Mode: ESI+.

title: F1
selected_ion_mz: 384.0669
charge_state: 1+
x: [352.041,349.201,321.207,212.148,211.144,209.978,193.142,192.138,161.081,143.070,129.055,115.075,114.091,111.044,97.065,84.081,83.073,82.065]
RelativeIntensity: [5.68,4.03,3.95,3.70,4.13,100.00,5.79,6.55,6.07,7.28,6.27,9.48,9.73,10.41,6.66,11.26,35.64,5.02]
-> Candidate ion formulas, none certain: C10H20NNaO11P+ (73% of fragment height); C17H19ClNO5S+ (77% of fragment height). The first would be C10H20NO11P as [M+Na]+. Assuming C10H20NNaO11P+: main product ions: 352.041 C9H16NNaO10P+, 209.978 C2H6NNaO7P+, 161.081 C7H13O4+, 143.070 C7H11O3+, 129.055 C6H9O3+, 115.075 C6H11O2+, 114.091 C6H12NO+, 111.044 C6H7O2+, 97.065 C6H9O+, 84.081 C5H10N+, 82.065 C5H8N+. RT = 8.6 min

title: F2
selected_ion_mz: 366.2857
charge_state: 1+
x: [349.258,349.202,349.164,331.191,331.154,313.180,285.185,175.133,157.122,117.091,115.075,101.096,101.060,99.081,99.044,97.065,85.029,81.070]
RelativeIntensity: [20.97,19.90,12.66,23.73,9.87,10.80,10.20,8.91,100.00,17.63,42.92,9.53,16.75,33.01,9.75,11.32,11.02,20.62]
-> Candidate ion formulas, none certain: C18H40NO6+ (70% of fragment height). The first would be C18H36O6 as [M+NH4]+. Assuming C18H40NO6+: fragments: 349.258 C18H37O6+, 175.133 C9H19O3+, 157.122 C9H17O2+, 117.091 C6H13O2+, 115.075 C6H11O2+, 101.096 C6H13O+, 101.060 C5H9O2+, 99.081 C6H11O+, 99.044 C5H7O2+, 97.065 C6H9O+, 85.029 C4H5O2+, 81.070 C6H9+. Neutral losses: NH3 to 349.258. RT = 8.5 min

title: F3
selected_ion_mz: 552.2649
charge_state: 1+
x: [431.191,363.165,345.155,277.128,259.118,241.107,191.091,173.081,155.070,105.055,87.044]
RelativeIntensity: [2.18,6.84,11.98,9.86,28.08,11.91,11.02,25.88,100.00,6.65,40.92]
assignment: [null,"C16H27O9+","C16H25O8+","C12H21O7+","C12H19O6+","C12H17O5+","C8H15O5+","C8H13O4+","C8H11O3+","C4H9O3+","C4H7O2+"]
-> [M+NH4]+ of C24H38O13, probably CC(O)CC(=O)OC(C)CC(=O)OC(C)CC(=O)OC(C)CC(=O)OC(C)CC(=O)OC(C)CC(=O)O. Likely class: Carboxylic acids and derivatives. (p = 0.76). RT = 8.2 min.
Structure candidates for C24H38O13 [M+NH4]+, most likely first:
- CC(O)CC(=O)OC(C)CC(=O)OC(C)CC(=O)OC(C)CC(=O)OC(C)CC(=O)OC(C)CC(=O)O: 76%
- not listed: 24%

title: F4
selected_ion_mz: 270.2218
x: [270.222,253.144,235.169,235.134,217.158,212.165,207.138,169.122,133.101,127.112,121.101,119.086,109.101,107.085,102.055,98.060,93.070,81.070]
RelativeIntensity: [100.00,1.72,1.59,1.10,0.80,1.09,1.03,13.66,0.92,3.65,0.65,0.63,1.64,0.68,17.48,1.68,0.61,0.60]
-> Small ions: 133.101 C10H13+, 109.101 C8H13+. RT = 8.4 min

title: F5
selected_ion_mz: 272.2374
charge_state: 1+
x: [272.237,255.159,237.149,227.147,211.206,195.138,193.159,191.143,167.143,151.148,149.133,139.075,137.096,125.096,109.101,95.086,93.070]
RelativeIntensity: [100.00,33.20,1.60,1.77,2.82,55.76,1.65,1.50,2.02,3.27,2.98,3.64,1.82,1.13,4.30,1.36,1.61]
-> Small ions: 151.148 C11H19+, 149.133 C11H17+, 109.101 C8H13+. RT = 8.6 min

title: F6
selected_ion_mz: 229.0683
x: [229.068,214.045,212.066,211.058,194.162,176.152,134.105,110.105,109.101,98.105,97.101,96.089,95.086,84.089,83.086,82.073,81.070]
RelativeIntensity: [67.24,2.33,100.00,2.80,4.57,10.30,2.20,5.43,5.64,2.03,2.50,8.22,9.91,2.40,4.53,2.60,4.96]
assignment: ["C14H13OS+ (precursor)",null,"C14H12S+•",null,null,null,null,null,null,null,null,null,null,null,null,null,"C6H9+"]
-> Ion formula probably C14H13OS+. (p = 0.65). RT = 8.4 min

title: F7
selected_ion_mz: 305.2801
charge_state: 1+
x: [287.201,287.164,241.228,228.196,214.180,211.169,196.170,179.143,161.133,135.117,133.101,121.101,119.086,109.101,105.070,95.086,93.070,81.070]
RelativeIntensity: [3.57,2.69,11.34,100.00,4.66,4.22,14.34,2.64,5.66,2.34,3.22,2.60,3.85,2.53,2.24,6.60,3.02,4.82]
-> Candidate ion formulas, none certain: C16H37N2O3+ (73% of fragment height). Small ions: 95.086 C7H11+. RT = 8.7 min

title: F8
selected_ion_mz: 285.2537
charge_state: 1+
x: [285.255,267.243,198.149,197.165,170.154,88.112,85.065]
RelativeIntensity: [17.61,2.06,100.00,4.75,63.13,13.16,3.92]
assignment: ["C16H33N2O2+ (precursor)",null,"C11H20NO2+ (C5H13N lost)","C11H21N2O+ (C5H12O lost)","C10H20NO+","C5H14N+",null]
-> Tentatively N,N'-dipentylhexanediamide, CCCCCNC(=O)CCCCC(=O)NCCCCC (C16H32N2O2, [M+H]+). Likely class: Fatty Acyls. (p = 0.59). RT = 8.2 min.
Structure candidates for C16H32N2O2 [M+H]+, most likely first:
- N,N'-dipentylhexanediamide, CCCCCNC(=O)CCCCC(=O)NCCCCC: 59%
- N,N'-bis(3-methylbutyl)hexanediamide, CC(C)CCNC(=O)CCCCC(=O)NCCC(C)C: 6%
- not listed: 35%

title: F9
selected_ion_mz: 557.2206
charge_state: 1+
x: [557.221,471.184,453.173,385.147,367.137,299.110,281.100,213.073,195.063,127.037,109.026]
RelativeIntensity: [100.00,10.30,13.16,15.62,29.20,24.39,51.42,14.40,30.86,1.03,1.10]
assignment: ["C24H38NaO13+ (precursor)","C20H32NaO11+ (C4H6O2 lost)","C20H30NaO10+","C16H26NaO9+","C16H24NaO8+","C12H20NaO7+","C12H18NaO6+","C8H14NaO5+","C8H12NaO4+",null,null]
-> [M+Na]+ of C24H38O13, probably CC(O)CC(=O)OC(C)CC(=O)OC(C)CC(=O)OC(C)CC(=O)OC(C)CC(=O)OC(C)CC(=O)O. Likely class: Carboxylic acids and derivatives. (p = 0.79). RT = 8.2 min.
Structure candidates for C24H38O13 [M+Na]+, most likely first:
- CC(O)CC(=O)OC(C)CC(=O)OC(C)CC(=O)OC(C)CC(=O)OC(C)CC(=O)OC(C)CC(=O)O: 79%
- not listed: 21%

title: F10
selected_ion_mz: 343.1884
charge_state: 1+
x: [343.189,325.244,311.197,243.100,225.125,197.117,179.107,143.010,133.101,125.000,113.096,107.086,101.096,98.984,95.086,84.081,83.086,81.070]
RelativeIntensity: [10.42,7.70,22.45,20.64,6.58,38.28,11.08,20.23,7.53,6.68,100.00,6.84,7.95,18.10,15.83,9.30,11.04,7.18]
assignment: ["C14H32O7P+ (precursor)",null,null,"C8H20O6P+","C9H22O4P+","C11H17O3+","C11H15O2+","C2H8O5P+","C10H13+","C2H6O4P+","C7H13O+","C8H11+","C6H13O+","H4O4P+","C7H11+",null,"C6H11+","C6H9+"]
-> Ion formula probably C14H32O7P+. (p = 0.75). RT = 8.4 min

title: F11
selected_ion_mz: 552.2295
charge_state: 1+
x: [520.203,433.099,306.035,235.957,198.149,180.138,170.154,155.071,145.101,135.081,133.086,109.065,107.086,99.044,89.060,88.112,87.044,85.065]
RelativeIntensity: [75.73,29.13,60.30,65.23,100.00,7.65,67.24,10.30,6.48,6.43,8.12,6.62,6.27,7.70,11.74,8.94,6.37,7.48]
assignment: ["C23H30N5O9+ (CH4O lost)",null,"C12H8N3O7+",null,"C11H20NO2+","C11H18NO+","C10H20NO+","C8H11O3+","C11H13+","C9H11O+","C6H13O3+","C7H9O+","C8H11+","C5H7O2+","C4H9O2+","C5H14N+","C4H7O2+","C5H9O+"]
-> Ion formula probably C24H34N5O10+. This spectrum alone may not be enough to confirm it. (p = 0.63). RT = 8.4 min

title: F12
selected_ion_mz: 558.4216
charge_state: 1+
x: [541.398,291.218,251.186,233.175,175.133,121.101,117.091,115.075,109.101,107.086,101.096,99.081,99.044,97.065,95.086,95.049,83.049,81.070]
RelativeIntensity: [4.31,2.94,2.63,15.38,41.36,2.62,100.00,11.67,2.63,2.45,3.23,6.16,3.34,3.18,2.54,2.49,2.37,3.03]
assignment: [null,null,null,"C12H25O4+","C9H19O3+",null,"C6H13O2+","C6H11O2+",null,null,null,"C6H11O+",null,null,null,null,null,null]
-> Tentatively PPG (9), CC(O)COC(C)COC(C)COC(C)COC(C)COC(C)COC(C)COC(C)COC(C)CO (C27H56O10, [M+NH4]+). (p = 0.65). RT = 8.6 min.
Structure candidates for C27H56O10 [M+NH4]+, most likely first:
- PPG (9), CC(O)COC(C)COC(C)COC(C)COC(C)COC(C)COC(C)COC(C)COC(C)CO: 65%
- not listed: 35%

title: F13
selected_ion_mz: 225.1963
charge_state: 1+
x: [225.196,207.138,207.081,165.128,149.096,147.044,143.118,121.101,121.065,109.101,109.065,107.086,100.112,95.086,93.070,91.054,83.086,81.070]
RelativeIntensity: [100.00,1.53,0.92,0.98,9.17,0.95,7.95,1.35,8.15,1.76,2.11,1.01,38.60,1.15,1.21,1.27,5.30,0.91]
assignment: ["C13H25N2O+ (precursor)",null,null,null,null,null,"C7H15N2O+ (C6H10 lost)",null,"C8H9O+","C8H13+","C7H9O+",null,"C6H14N+",null,null,null,"C6H11+",null]
-> Likely Dicyclohexylurea, O=C(NC1CCCCC1)NC1CCCCC1 or a close isomer (C13H24N2O, [M+H]+). (p = 0.78). RT = 8.6 min.
Structure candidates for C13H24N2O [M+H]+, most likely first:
- Dicyclohexylurea, O=C(NC1CCCCC1)NC1CCCCC1: 50%
- not listed: 50%

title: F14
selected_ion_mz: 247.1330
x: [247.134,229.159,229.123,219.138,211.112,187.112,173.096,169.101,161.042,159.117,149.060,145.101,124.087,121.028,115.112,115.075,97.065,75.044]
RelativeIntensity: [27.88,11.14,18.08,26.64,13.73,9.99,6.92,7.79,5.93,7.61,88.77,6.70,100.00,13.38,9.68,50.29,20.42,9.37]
assignment: ["C15H19O3+ (precursor)",null,"C15H17O2+ (H2O lost)","C14H19O2+ (CO lost)","C15H15O+ (2 H2O lost)","C13H15O+ (C2H4O2 lost)","C12H13O+ (C3H6O2 lost)","C13H13+ (C2H6O3 lost)",null,"C12H15+ (C3H4O3 lost)","C9H9O2+ (C6H10O lost)","C11H13+",null,"C7H5O2+","C7H15O+","C6H11O2+","C6H9O+","C3H7O2+"]
-> The ion is C15H19O3+. (p = 1.00). RT = 8.8 min

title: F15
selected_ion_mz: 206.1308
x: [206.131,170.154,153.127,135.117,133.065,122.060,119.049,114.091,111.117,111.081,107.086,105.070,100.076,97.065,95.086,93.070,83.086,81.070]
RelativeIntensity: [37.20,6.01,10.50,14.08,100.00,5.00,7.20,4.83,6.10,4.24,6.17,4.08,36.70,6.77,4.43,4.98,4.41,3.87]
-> Small ions: 170.154 C10H20NO+, 153.127 C10H17O+, 135.117 C10H15+, 111.117 C8H15+, 107.086 C8H11+, 100.076 C5H10NO+, 97.065 C6H9O+. RT = 8.7 min

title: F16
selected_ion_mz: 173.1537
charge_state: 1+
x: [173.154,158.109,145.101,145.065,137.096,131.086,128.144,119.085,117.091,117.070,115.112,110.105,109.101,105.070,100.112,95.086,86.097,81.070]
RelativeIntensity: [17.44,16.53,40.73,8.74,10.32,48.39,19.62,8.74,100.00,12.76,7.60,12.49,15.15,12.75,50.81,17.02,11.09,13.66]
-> Neutral losses: C4H8 to 117.091. Small ions: 128.144 C8H18N+, 117.091 C6H13O2+, 115.112 C7H15O+, 100.112 C6H14N+. RT = 8.2 min

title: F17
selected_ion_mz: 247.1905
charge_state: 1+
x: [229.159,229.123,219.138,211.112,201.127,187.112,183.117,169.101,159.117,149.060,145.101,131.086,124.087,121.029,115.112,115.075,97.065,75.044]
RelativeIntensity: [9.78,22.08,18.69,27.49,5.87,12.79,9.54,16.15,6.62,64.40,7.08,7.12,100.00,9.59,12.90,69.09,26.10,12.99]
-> The ion is C13H27O4+. Another ion of the same compound would help confirm this. RT = 8.7 min

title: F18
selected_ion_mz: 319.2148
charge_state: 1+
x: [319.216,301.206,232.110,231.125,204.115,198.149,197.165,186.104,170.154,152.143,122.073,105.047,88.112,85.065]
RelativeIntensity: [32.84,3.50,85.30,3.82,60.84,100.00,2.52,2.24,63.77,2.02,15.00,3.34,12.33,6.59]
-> Candidate ion formulas, none certain: C16H32ClN2O2+ (88% of fragment height). Small ions: 170.154 C10H20NO+, 88.112 C5H14N+, 85.065 C5H9O+. RT = 8.2 min

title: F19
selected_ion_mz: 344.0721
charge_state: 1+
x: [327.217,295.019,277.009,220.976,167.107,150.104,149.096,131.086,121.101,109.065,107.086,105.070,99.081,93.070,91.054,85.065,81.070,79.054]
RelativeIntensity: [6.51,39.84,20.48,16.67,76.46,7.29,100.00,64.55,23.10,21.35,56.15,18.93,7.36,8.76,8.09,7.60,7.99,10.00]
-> Candidate ion formulas, none certain: C15H19ClNO4S+ (90% of fragment height). Small ions: 131.086 C10H11+, 121.101 C9H13+, 109.065 C7H9O+, 107.086 C8H11+, 105.070 C8H9+, 99.081 C6H11O+, 93.070 C7H9+, 91.054 C7H7+, 85.065 C5H9O+, 81.070 C6H9+, 79.054 C6H7+. RT = 8.2 min

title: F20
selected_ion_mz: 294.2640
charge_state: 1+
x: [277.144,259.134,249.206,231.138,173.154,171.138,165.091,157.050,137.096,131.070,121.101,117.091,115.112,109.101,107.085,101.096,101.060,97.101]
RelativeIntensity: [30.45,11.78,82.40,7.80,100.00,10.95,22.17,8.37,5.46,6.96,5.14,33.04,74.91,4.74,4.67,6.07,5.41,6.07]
assignment: [null,null,"C13H29O4+ (C2H7N lost)",null,null,null,null,null,"C9H13O+","C6H11O3+","C9H13+","C6H13O2+","C7H15O+","C8H13+","C8H11+","C6H13O+","C5H9O2+","C7H13+"]
-> C15H36NO4+; most likely C15H32O4 as [M+NH4]+. No structure assigned. (p = 0.89). RT = 8.2 min.
Structure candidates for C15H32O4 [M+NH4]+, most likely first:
- 1-[2-[2-(2-ethoxypropoxy)propoxy]propoxy]butane, CCCCOCC(C)OCC(C)OCC(C)OCC: 11%
- not listed: 89%

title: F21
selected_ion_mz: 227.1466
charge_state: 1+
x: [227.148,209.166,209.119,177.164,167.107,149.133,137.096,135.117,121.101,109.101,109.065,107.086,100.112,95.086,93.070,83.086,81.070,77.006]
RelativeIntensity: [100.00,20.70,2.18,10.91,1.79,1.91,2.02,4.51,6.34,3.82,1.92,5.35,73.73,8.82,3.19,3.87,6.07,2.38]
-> The ion is C13H23OS+. This scan alone may not settle the call. RT = 8.5 min

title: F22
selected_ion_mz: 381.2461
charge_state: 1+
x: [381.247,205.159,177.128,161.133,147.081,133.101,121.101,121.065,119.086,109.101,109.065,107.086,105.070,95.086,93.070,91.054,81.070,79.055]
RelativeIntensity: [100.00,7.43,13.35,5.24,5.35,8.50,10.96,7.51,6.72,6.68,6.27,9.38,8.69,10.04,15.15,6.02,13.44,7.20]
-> Candidate ion formulas, none certain: C22H37O3S+ (100% of fragment height). Assuming C22H37O3S+: peaks explained: 205.159 C14H21O+, 177.128 C12H17O+, 161.133 C12H17+, 147.081 C10H11O+, 133.101 C10H13+, 121.101 C9H13+, 121.065 C8H9O+, 119.086 C9H11+, 109.101 C8H13+, 109.065 C7H9O+, 107.086 C8H11+, 105.070 C8H9+, 95.086 C7H11+, 93.070 C7H9+, 91.054 C7H7+, 81.070 C6H9+, 79.055 C6H7+. RT = 8.3 min

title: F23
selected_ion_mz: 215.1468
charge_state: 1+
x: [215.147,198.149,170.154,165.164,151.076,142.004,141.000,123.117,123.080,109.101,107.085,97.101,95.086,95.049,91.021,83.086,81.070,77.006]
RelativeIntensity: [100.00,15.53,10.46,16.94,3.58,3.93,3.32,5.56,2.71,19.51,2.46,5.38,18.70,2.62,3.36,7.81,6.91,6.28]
assignment: ["C12H23OS+ (precursor)",null,null,"C12H21+ (H2OS lost)",null,null,null,"C9H15+ (C3H8OS lost)","C8H11O+ (C4H12S lost)","C8H13+","C8H11+","C7H13+","C7H11+","C6H7O+","C3H7OS+","C6H11+","C6H9+","C2H5OS+"]
-> C12H23OS+; most likely C12H22OS as [M+H]+. No structure assigned. (p = 0.85). RT = 8.5 min

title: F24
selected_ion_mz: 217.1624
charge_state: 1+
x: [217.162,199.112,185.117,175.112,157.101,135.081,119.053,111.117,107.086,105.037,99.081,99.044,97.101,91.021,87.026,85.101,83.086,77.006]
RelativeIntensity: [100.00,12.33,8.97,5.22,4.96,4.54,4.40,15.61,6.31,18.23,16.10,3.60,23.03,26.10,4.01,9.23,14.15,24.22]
assignment: ["C12H25OS+ (precursor)",null,null,null,null,null,"C5H11OS+ (C7H14 lost)","C8H15+","C8H11+","C4H9OS+","C6H11O+",null,"C7H13+","C3H7OS+","C4H7S+","C6H13+","C6H11+","C2H5OS+"]
-> C12H25OS+; most likely C12H24OS as [M+H]+. No structure assigned. This scan alone may not settle the call. (p = 0.85). RT = 8.8 min

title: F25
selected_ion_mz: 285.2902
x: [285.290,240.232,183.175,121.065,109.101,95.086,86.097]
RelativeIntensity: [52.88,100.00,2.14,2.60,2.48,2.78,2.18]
assignment: ["C17H37N2O+ (precursor)","C15H30NO+ (C2H7N lost)",null,null,null,null,null]
-> Likely N-[3-(Dimethylamino)propyl]dodecanamide, CCCCCCCCCCCC(=O)NCCCN(C)C or a close isomer (C17H36N2O, [M+H]+). (p = 0.87). RT = 8.5 min.
Structure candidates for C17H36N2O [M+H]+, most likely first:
- N-[3-(Dimethylamino)propyl]dodecanamide, CCCCCCCCCCCC(=O)NCCCN(C)C: 87%
- not listed: 13%

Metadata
Source given for the study: environmental samples
Instrument: Q Exactive
Preparation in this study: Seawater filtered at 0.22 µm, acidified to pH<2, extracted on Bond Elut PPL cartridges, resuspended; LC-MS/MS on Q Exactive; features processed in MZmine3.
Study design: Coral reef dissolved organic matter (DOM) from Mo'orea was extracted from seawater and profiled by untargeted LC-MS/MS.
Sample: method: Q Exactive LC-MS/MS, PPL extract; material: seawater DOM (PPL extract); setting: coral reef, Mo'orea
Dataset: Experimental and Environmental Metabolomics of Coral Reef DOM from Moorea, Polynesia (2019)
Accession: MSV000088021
